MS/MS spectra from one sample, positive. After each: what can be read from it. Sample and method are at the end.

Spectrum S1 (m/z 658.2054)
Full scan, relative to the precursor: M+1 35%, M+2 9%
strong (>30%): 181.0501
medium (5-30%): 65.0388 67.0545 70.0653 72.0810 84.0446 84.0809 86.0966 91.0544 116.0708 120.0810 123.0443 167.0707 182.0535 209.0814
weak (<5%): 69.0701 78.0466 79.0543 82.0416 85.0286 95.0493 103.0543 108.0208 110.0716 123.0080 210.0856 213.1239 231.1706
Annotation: Fragments with one fitting formula: 167.0707 C9H11O3+, 123.0443 C7H7O2+, 120.0810 C8H10N+, 116.0708 C5H10NO2+, 91.0544 C7H7+, 86.0966 C5H12N+, 84.0809 C5H10N+, 84.0446 C4H6NO+, 72.0810 C4H10N+, 70.0653 C4H8N+, 67.0545 C5H7+, 65.0388 C5H5+. Often a marker: 86.0966 (leucine or isoleucine immonium), 70.0653 (proline immonium); isomers are possible. RT 298 s. Collision energy 53.

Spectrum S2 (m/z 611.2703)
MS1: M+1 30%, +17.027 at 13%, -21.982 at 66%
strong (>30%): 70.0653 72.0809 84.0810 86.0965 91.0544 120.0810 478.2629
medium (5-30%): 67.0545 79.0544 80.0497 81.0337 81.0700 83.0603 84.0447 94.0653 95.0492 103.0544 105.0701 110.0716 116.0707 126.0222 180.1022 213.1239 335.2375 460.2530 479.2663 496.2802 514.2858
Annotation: Fragments with one fitting formula: 120.0810 C8H10N+, 116.0707 C5H10NO2+, 110.0716 C5H8N3+, 105.0701 C8H9+, 103.0544 C8H7+, 95.0492 C6H7O+, 94.0653 C6H8N+, 91.0544 C7H7+, 86.0965 C5H12N+, 84.0810 C5H10N+, 84.0447 C4H6NO+, 83.0603 C4H7N2+, 81.0700 C6H9+, 81.0337 C5H5O+, 80.0497 C5H6N+, 79.0544 C6H7+, 72.0809 C4H10N+, 70.0653 C4H8N+, 67.0545 C5H7+. Often a marker: 120.0810 (phenylalanine immonium), 110.0716 (histidine immonium), 91.0544 (benzyl or tropylium); isomers are possible. RT 294 s. Collision energy 53.

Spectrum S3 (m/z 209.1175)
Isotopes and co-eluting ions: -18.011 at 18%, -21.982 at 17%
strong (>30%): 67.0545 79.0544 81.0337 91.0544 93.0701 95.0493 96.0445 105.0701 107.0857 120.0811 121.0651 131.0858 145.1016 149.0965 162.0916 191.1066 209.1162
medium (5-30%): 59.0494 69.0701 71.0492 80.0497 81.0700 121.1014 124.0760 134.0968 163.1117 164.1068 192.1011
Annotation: Losses from the precursor: H2O to 191.1066, CH2O2 to 163.1117, C2H4O2 to 149.0965, CH2O2 + H2O to 145.1016. Fragments with one fitting formula: 163.1117 C11H15O+, 149.0965 C10H13O+, 145.1016 C11H13+, 134.0968 C9H12N+, 131.0858 C10H11+, 121.1014 C9H13+, 121.0651 C8H9O+, 107.0857 C8H11+, 105.0701 C8H9+, 95.0493 C6H7O+, 93.0701 C7H9+, 91.0544 C7H7+, 81.0700 C6H9+, 81.0337 C5H5O+, 79.0544 C6H7+, 71.0492 C4H7O+, 69.0701 C5H9+, 67.0545 C5H7+, 59.0494 C3H7O+. Often a marker: 91.0544 (benzyl or tropylium); isomers are possible. RT 295 s. Collision energy 53.

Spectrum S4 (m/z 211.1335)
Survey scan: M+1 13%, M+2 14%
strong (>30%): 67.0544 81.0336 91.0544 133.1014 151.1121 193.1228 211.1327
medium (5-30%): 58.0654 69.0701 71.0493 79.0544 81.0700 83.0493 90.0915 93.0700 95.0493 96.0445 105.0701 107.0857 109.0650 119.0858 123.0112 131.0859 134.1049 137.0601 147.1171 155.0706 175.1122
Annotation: Likely Jasmonic acid, CCC=CCC1C(=O)CCC1CC(=O)O (C12H18O3, [M+H]+). RT 296 s. Collision energy 53.
Ranked candidates for C12H18O3 [M+H]+: 0.80 Jasmonic acid, CCC=CCC1C(=O)CCC1CC(=O)O | 0.20 not listed
Peaks: 211.1327 C12H19O3+ (precursor) | 193.1228 C12H17O2+ | 175.1122 C12H15O+ | 155.0706 C8H11O3+ | 151.1121 C10H15O+ | 147.1171 C11H15+ | 137.0601 C8H9O2+ | 133.1014 C10H13+ | 131.0859 C10H11+ | 119.0858 C9H11+ | 109.0650 C7H9O+ | 107.0857 C8H11+ | 105.0701 C8H9+ | 95.0493 C6H7O+ | 93.0700 C7H9+ | 91.0544 C7H7+ | 83.0493 C5H7O+ | 81.0700 C6H9+ | 81.0336 C5H5O+ | 79.0544 C6H7+ | 71.0493 C4H7O+ | 69.0701 C5H9+ | 67.0544 C5H7+

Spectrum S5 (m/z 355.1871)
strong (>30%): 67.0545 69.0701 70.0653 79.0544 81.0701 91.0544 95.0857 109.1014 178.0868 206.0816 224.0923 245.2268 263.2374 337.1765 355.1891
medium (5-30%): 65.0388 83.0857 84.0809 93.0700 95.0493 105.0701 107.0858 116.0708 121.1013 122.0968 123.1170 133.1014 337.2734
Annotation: Best ion formula, uncertain: C17H27N2O6+. The spectrum may be mixed. RT 297 s. Collision energy 53.
Peaks: 355.1891 C17H27N2O6+ (precursor) | 337.1765 C17H25N2O5+ | 224.0923 C11H14NO4+ | 206.0816 C11H12NO3+ | 178.0868 C10H12NO2+ | 133.1014 C10H13+ | 123.1170 C9H15+ | 122.0968 C8H12N+ | 121.1013 C9H13+ | 116.0708 C5H10NO2+ | 109.1014 C8H13+ | 107.0858 C8H11+ | 105.0701 C8H9+ | 95.0857 C7H11+ | 95.0493 C6H7O+ | 93.0700 C7H9+ | 91.0544 C7H7+ | 84.0809 C5H10N+ | 83.0857 C6H11+ | 81.0701 C6H9+ | 79.0544 C6H7+ | 70.0653 C4H8N+ | 69.0701 C5H9+ | 67.0545 C5H7+ | 65.0388 C5H5+

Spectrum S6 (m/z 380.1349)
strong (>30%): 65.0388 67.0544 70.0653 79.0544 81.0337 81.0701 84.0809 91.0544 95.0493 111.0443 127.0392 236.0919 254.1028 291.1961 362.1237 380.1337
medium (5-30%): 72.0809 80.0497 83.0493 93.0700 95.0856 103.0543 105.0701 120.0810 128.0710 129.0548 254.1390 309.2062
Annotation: Best ion formula, uncertain: C18H22NO8+. The spectrum may be mixed. RT 301 s. Collision energy 53.
Peaks: 380.1337 C18H22NO8+ (precursor) | 362.1237 C18H20NO7+ | 254.1028 C12H16NO5+ | 236.0919 C12H14NO4+ | 129.0548 C6H9O3+ | 128.0710 C6H10NO2+ | 127.0392 C6H7O3+ | 120.0810 C8H10N+ | 111.0443 C6H7O2+ | 105.0701 C8H9+ | 103.0543 C8H7+ | 95.0856 C7H11+ | 95.0493 C6H7O+ | 93.0700 C7H9+ | 91.0544 C7H7+ | 84.0809 C5H10N+ | 83.0493 C5H7O+ | 81.0701 C6H9+ | 81.0337 C5H5O+ | 80.0497 C5H6N+ | 79.0544 C6H7+ | 72.0809 C4H10N+ | 70.0653 C4H8N+ | 67.0544 C5H7+ | 65.0388 C5H5+

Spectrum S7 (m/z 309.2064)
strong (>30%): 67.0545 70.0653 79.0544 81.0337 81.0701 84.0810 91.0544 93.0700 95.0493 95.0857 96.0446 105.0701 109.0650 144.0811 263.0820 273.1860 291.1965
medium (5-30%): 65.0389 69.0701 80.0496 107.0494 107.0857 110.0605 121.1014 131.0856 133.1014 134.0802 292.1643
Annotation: Losses from the precursor: H2O to 291.1965, 2 H2O to 273.1860. Fragments with one fitting formula: 144.0811 C10H10N+, 133.1014 C10H13+, 131.0856 C10H11+, 121.1014 C9H13+, 109.0650 C7H9O+, 107.0857 C8H11+, 107.0494 C7H7O+, 105.0701 C8H9+, 96.0446 C5H6NO+, 95.0857 C7H11+, 95.0493 C6H7O+, 93.0700 C7H9+, 91.0544 C7H7+, 84.0810 C5H10N+, 81.0701 C6H9+, 81.0337 C5H5O+, 80.0496 C5H6N+, 79.0544 C6H7+, 70.0653 C4H8N+, 69.0701 C5H9+, 67.0545 C5H7+, 65.0389 C5H5+. Often a marker: 91.0544 (benzyl or tropylium), 84.0810 (lysine or pipecolate immonium), 70.0653 (proline immonium); isomers are possible. The spectrum may be mixed. RT 296 s. Collision energy 53.

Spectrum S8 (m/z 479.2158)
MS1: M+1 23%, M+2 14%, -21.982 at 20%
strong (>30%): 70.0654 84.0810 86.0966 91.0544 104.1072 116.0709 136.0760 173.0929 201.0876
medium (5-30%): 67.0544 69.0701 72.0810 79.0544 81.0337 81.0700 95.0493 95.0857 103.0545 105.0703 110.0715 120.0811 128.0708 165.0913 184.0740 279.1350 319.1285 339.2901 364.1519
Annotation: Formula candidates: C25H32N2NaO6+ (score 0.31, explains 96%); C23H27N8O4+ (score 0.09, explains 96%). Fragments with one fitting formula: 173.0929 C7H13N2O3+, 136.0760 C8H10NO+, 128.0708 C6H10NO2+, 120.0811 C8H10N+, 116.0709 C5H10NO2+, 110.0715 C5H8N3+, 105.0703 C8H9+, 104.1072 C5H14NO+, 103.0545 C8H7+, 95.0857 C7H11+, 95.0493 C6H7O+, 91.0544 C7H7+, 86.0966 C5H12N+, 84.0810 C5H10N+, 81.0700 C6H9+, 81.0337 C5H5O+, 79.0544 C6H7+, 72.0810 C4H10N+, 70.0654 C4H8N+, 69.0701 C5H9+, 67.0544 C5H7+. Often a marker: 136.0760 (tyrosine immonium), 120.0811 (phenylalanine immonium), 104.1072 (choline); isomers are possible. RT 301 s. Collision energy 53.

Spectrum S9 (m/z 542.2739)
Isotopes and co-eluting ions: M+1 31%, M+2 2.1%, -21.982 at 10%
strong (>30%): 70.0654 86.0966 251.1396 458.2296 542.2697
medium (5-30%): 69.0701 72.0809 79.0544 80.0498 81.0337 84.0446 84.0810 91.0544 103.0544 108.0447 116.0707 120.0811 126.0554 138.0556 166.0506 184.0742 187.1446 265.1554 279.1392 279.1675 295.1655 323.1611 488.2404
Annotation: Fragments with one fitting formula: 138.0556 C7H8NO2+, 126.0554 C6H8NO2+, 120.0811 C8H10N+, 116.0707 C5H10NO2+, 108.0447 C6H6NO+, 103.0544 C8H7+, 91.0544 C7H7+, 86.0966 C5H12N+, 84.0810 C5H10N+, 84.0446 C4H6NO+, 81.0337 C5H5O+, 80.0498 C5H6N+, 79.0544 C6H7+, 72.0809 C4H10N+, 70.0654 C4H8N+, 69.0701 C5H9+. Often a marker: 120.0811 (phenylalanine immonium), 91.0544 (benzyl or tropylium), 84.0810 (lysine or pipecolate immonium); isomers are possible. RT 298 s. Collision energy 53.

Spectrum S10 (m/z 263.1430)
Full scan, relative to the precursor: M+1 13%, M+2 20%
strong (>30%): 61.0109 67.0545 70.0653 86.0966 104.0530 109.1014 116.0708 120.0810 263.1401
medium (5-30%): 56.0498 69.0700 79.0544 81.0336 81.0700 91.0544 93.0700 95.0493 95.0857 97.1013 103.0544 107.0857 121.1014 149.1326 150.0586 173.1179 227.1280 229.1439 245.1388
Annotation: Best ion formula, uncertain: C11H23N2O3S+. Likely class: Carboxylic acids and derivatives. RT 296 s. Collision energy 53.
Peaks: 263.1401 C11H23N2O3S+ (precursor) | 173.1179 C9H17O3+ | 150.0586 C5H12NO2S+ | 121.1014 C9H13+ | 120.0810 C8H10N+ | 116.0708 C5H10NO2+ | 109.1014 C8H13+ | 107.0857 C8H11+ | 104.0530 C4H10NS+ | 103.0544 C8H7+ | 97.1013 C7H13+ | 95.0857 C7H11+ | 95.0493 C6H7O+ | 93.0700 C7H9+ | 91.0544 C7H7+ | 86.0966 C5H12N+ | 81.0700 C6H9+ | 81.0336 C5H5O+ | 79.0544 C6H7+ | 70.0653 C4H8N+ | 69.0700 C5H9+ | 67.0545 C5H7+ | 61.0109 C2H5S+ | 56.0498 C3H6N+

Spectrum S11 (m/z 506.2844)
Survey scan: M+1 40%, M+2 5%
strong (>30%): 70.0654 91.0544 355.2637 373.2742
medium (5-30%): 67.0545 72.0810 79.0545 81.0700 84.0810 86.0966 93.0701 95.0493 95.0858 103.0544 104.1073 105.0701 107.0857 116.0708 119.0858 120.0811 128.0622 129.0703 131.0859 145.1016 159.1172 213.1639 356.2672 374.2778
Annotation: Fragments with one fitting formula: 159.1172 C12H15+, 145.1016 C11H13+, 131.0859 C10H11+, 129.0703 C10H9+, 120.0811 C8H10N+, 119.0858 C9H11+, 116.0708 C5H10NO2+, 107.0857 C8H11+, 105.0701 C8H9+, 104.1073 C5H14NO+, 103.0544 C8H7+, 95.0858 C7H11+, 95.0493 C6H7O+, 93.0701 C7H9+, 91.0544 C7H7+, 86.0966 C5H12N+, 84.0810 C5H10N+, 81.0700 C6H9+, 79.0545 C6H7+, 72.0810 C4H10N+, 70.0654 C4H8N+, 67.0545 C5H7+. Often a marker: 91.0544 (benzyl or tropylium), 86.0966 (leucine or isoleucine immonium), 84.0810 (lysine or pipecolate immonium); isomers are possible. RT 298 s. Collision energy 53.

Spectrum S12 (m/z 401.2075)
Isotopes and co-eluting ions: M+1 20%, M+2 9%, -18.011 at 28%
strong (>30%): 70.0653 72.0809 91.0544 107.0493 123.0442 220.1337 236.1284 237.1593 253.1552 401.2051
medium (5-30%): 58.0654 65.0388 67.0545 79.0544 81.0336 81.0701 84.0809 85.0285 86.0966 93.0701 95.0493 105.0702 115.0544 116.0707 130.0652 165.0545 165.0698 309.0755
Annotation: Formula candidates: C22H29N2O5+ (score 0.81, explains 100%). If right, neutral C22H28N2O5, [M+H]+. Assuming C22H29N2O5+: fragments: 253.1552 C13H21N2O3+, 237.1593 C13H21N2O2+, 236.1284 C13H18NO3+, 220.1337 C13H18NO2+, 165.0698 C13H9+, 165.0545 C9H9O3+, 130.0652 C9H8N+, 123.0442 C7H7O2+, 116.0707 C5H10NO2+, 115.0544 C9H7+, 107.0493 C7H7O+, 105.0702 C8H9+, 95.0493 C6H7O+, 93.0701 C7H9+, 91.0544 C7H7+, 86.0966 C5H12N+, 85.0285 C4H5O2+, 84.0809 C5H10N+, 81.0701 C6H9+, 81.0336 C5H5O+, 79.0544 C6H7+, 72.0809 C4H10N+, 70.0653 C4H8N+, 67.0545 C5H7+, 65.0388 C5H5+, 58.0654 C3H8N+. RT 301 s. Collision energy 53.

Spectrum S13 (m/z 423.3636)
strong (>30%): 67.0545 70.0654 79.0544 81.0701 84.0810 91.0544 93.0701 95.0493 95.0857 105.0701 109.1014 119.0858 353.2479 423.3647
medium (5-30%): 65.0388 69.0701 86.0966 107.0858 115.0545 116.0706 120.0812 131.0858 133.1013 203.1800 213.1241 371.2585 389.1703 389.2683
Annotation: Fragments with one fitting formula: 133.1013 C10H13+, 131.0858 C10H11+, 120.0812 C8H10N+, 119.0858 C9H11+, 116.0706 C5H10NO2+, 115.0545 C9H7+, 109.1014 C8H13+, 107.0858 C8H11+, 105.0701 C8H9+, 95.0857 C7H11+, 95.0493 C6H7O+, 93.0701 C7H9+, 91.0544 C7H7+, 86.0966 C5H12N+, 84.0810 C5H10N+, 81.0701 C6H9+, 79.0544 C6H7+, 70.0654 C4H8N+, 69.0701 C5H9+, 67.0545 C5H7+, 65.0388 C5H5+. Often a marker: 120.0812 (phenylalanine immonium), 91.0544 (benzyl or tropylium), 86.0966 (leucine or isoleucine immonium); isomers are possible. The spectrum may be mixed. RT 302 s. Collision energy 53.

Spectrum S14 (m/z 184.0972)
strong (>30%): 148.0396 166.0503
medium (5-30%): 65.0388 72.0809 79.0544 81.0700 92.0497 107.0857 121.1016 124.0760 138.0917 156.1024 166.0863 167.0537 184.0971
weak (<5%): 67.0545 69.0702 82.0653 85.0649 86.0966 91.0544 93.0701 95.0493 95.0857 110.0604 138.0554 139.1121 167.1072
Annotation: Best ion formula, uncertain: C9H14NO3+. Much of the strong signal is not assigned to this ion. The spectrum may be mixed. RT 299 s. Collision energy 53.

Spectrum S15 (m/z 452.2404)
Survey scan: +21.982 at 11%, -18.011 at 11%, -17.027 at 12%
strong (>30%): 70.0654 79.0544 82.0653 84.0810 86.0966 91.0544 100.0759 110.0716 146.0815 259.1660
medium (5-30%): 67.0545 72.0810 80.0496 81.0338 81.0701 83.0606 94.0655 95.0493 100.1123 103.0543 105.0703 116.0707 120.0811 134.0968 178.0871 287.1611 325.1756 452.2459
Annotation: Best ion formula, uncertain: C22H34N3O7+. The call may need more than this one scan. RT 297 s. Collision energy 53.
Peaks: 325.1756 C16H25N2O5+ | 287.1611 C13H23N2O5+ | 259.1660 C12H23N2O4+ | 178.0871 C10H12NO2+ | 146.0815 C6H12NO3+ | 134.0968 C9H12N+ | 120.0811 C8H10N+ | 116.0707 C5H10NO2+ | 110.0716 C5H8N3+ | 105.0703 C8H9+ | 103.0543 C8H7+ | 100.1123 C6H14N+ | 100.0759 C5H10NO+ | 95.0493 C6H7O+ | 94.0655 C6H8N+ | 91.0544 C7H7+ | 86.0966 C5H12N+ | 84.0810 C5H10N+ | 83.0606 C4H7N2+ | 82.0653 C5H8N+ | 81.0701 C6H9+ | 81.0338 C5H5O+ | 80.0496 C5H6N+ | 79.0544 C6H7+ | 72.0810 C4H10N+ | 70.0654 C4H8N+ | 67.0545 C5H7+

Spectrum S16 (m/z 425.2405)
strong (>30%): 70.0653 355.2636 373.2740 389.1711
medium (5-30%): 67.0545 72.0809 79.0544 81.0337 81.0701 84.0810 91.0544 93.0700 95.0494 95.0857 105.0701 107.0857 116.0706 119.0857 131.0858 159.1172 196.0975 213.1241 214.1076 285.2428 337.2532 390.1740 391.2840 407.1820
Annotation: Fragments with one fitting formula: 159.1172 C12H15+, 131.0858 C10H11+, 119.0857 C9H11+, 116.0706 C5H10NO2+, 107.0857 C8H11+, 105.0701 C8H9+, 95.0857 C7H11+, 95.0494 C6H7O+, 93.0700 C7H9+, 91.0544 C7H7+, 84.0810 C5H10N+, 81.0701 C6H9+, 81.0337 C5H5O+, 79.0544 C6H7+, 72.0809 C4H10N+, 70.0653 C4H8N+, 67.0545 C5H7+. Often a marker: 91.0544 (benzyl or tropylium), 70.0653 (proline immonium); isomers are possible. The spectrum may be mixed. RT 297 s. Collision energy 53.

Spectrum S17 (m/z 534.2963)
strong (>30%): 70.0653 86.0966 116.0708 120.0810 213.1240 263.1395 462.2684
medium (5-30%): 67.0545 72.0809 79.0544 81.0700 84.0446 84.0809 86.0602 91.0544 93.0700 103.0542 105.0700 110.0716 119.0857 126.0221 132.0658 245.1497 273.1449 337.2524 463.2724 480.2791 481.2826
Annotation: Fragments with one fitting formula: 132.0658 C5H10NO3+, 120.0810 C8H10N+, 119.0857 C9H11+, 116.0708 C5H10NO2+, 110.0716 C5H8N3+, 105.0700 C8H9+, 103.0542 C8H7+, 93.0700 C7H9+, 91.0544 C7H7+, 86.0966 C5H12N+, 86.0602 C4H8NO+, 84.0809 C5H10N+, 84.0446 C4H6NO+, 81.0700 C6H9+, 79.0544 C6H7+, 72.0809 C4H10N+, 70.0653 C4H8N+, 67.0545 C5H7+. Often a marker: 120.0810 (phenylalanine immonium), 91.0544 (benzyl or tropylium), 84.0809 (lysine or pipecolate immonium); isomers are possible. The spectrum may be mixed. RT 294 s. Collision energy 53.

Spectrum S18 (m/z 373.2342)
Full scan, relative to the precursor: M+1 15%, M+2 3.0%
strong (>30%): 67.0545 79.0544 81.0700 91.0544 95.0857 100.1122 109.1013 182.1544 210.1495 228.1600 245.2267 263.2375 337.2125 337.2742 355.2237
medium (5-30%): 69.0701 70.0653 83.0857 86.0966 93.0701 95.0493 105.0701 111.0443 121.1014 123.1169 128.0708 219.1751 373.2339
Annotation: Best ion formula, uncertain: C18H33N2O6+. The call may need more than this one scan. RT 296 s. Collision energy 53.
Peaks: 373.2339 C18H33N2O6+ (precursor) | 355.2237 C18H31N2O5+ | 337.2125 C18H29N2O4+ | 228.1600 C12H22NO3+ | 219.1751 C15H23O+ | 210.1495 C12H20NO2+ | 182.1544 C11H20NO+ | 128.0708 C6H10NO2+ | 123.1169 C9H15+ | 121.1014 C9H13+ | 111.0443 C6H7O2+ | 109.1013 C8H13+ | 105.0701 C8H9+ | 100.1122 C6H14N+ | 95.0857 C7H11+ | 95.0493 C6H7O+ | 93.0701 C7H9+ | 91.0544 C7H7+ | 86.0966 C5H12N+ | 83.0857 C6H11+ | 81.0700 C6H9+ | 79.0544 C6H7+ | 70.0653 C4H8N+ | 69.0701 C5H9+ | 67.0545 C5H7+

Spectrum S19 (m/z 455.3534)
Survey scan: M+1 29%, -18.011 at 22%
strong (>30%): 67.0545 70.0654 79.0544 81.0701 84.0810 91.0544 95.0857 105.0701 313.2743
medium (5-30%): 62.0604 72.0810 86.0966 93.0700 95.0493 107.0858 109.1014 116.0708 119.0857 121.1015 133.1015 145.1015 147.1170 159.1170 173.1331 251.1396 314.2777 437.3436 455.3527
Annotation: Losses from the precursor: H2O to 437.3436. Fragments with one fitting formula: 173.1331 C13H17+, 159.1170 C12H15+, 147.1170 C11H15+, 145.1015 C11H13+, 133.1015 C10H13+, 121.1015 C9H13+, 119.0857 C9H11+, 116.0708 C5H10NO2+, 109.1014 C8H13+, 107.0858 C8H11+, 105.0701 C8H9+, 95.0857 C7H11+, 95.0493 C6H7O+, 93.0700 C7H9+, 91.0544 C7H7+, 86.0966 C5H12N+, 84.0810 C5H10N+, 81.0701 C6H9+, 79.0544 C6H7+, 72.0810 C4H10N+, 70.0654 C4H8N+, 67.0545 C5H7+, 62.0604 C2H8NO+. Often a marker: 91.0544 (benzyl or tropylium), 86.0966 (leucine or isoleucine immonium), 84.0810 (lysine or pipecolate immonium); isomers are possible. RT 302 s. Collision energy 53.

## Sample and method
Study organism: Mus musculus
Mass spectrometer: Thermo Q Exactive Orbitrap
Sample: material: Feces; chromatography: HILIC; Merck SeQuant ZIC-pHILIC (150 x 2.1mm,5um)
Title: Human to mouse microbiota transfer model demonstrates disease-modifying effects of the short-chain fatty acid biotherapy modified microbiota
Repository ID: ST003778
